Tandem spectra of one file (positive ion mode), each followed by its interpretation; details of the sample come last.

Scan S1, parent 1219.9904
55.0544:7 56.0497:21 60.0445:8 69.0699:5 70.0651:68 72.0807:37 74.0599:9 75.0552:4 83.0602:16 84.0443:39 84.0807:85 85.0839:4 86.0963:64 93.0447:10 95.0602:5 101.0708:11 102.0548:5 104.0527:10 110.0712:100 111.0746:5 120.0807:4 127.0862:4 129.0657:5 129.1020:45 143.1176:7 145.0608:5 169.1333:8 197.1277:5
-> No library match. Formula: undetermined. Small ions: 169.1333 C9H17N2O+, 143.1176 C7H15N2O+, 110.0712 C5H8N3+, 102.0548 C4H8NO2+, 101.0708 C4H9N2O+, 95.0602 C5H7N2+, 93.0447 C5H5N2+, 86.0963 C5H12N+, 84.0807 C5H10N+, 84.0443 C4H6NO+, 83.0602 C4H7N2+, 74.0599 C3H8NO+, 72.0807 C4H10N+, 70.0651 C4H8N+, 69.0699 C5H9+, 60.0445 C2H6NO+, 56.0497 C3H6N+, 55.0544 C4H7+. Possible markers: 110.0712 (histidine immonium), 86.0963 (leucine or isoleucine immonium), 84.0807 (lysine or pipecolate immonium). Observed at 4.2 min.

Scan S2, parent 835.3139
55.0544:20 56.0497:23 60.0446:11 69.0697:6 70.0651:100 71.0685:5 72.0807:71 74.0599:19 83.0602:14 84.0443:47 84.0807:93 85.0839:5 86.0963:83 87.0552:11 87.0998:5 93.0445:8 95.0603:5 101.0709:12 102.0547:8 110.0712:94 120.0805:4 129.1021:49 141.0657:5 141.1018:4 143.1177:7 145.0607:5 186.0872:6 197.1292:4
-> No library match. Formula: undetermined. Small ions: 143.1177 C7H15N2O+, 141.0657 C6H9N2O2+, 110.0712 C5H8N3+, 102.0547 C4H8NO2+, 101.0709 C4H9N2O+, 93.0445 C5H5N2+, 87.0552 C3H7N2O+, 86.0963 C5H12N+, 84.0807 C5H10N+, 84.0443 C4H6NO+, 83.0602 C4H7N2+, 74.0599 C3H8NO+, 72.0807 C4H10N+, 70.0651 C4H8N+, 69.0697 C5H9+, 60.0446 C2H6NO+, 56.0497 C3H6N+, 55.0544 C4H7+. Possible markers: 110.0712 (histidine immonium), 86.0963 (leucine or isoleucine immonium), 84.0807 (lysine or pipecolate immonium). Observed at 4.2 min.

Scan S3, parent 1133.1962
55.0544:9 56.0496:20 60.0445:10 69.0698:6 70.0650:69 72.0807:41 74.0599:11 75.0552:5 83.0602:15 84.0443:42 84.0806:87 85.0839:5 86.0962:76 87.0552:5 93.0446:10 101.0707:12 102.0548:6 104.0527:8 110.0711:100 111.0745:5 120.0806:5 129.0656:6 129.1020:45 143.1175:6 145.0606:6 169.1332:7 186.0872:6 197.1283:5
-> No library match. Formula: undetermined. Small ions: 169.1332 C9H17N2O+, 145.0606 C5H9N2O3+, 143.1175 C7H15N2O+, 129.0656 C5H9N2O2+, 110.0711 C5H8N3+, 102.0548 C4H8NO2+, 101.0707 C4H9N2O+, 93.0446 C5H5N2+, 87.0552 C3H7N2O+, 86.0962 C5H12N+, 84.0806 C5H10N+, 84.0443 C4H6NO+, 83.0602 C4H7N2+, 75.0552 C2H7N2O+, 74.0599 C3H8NO+, 72.0807 C4H10N+, 70.0650 C4H8N+, 69.0698 C5H9+, 60.0445 C2H6NO+, 56.0496 C3H6N+, 55.0544 C4H7+. Possible markers: 110.0711 (histidine immonium), 86.0962 (leucine or isoleucine immonium), 84.0806 (lysine or pipecolate immonium). Observed at 4.2 min.

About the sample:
Species: Mus musculus
MS platform: Q Exactive
Preparation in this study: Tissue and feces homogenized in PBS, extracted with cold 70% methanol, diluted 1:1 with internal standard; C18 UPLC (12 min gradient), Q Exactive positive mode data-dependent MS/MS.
Sample: extract: 70% methanol; material: liver
Project: BAAT knockout mouse metabolome
Keywords: Mouse, bile acid, BAAT
MassIVE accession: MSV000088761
